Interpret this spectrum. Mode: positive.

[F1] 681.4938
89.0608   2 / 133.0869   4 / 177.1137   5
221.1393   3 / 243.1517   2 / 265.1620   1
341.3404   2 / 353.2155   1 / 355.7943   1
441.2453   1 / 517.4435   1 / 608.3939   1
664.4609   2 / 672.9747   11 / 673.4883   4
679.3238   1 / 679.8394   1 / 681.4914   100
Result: Low-mass fragments fit 133.0869 C6H13O3+, 89.0608 C4H9O2+. RT = 202 s

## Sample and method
Species: Mus musculus
Study design: Lipidomics of plasma, kidney, sciatic nerve and retina from control (db/m) and diabetic (db/db) mice. The study compares diabetic with control animals within each tissue to look at microvascular complications.
Sample: health: diabetic; material: kidney; enos background: +/+; genotype: db/db
Study: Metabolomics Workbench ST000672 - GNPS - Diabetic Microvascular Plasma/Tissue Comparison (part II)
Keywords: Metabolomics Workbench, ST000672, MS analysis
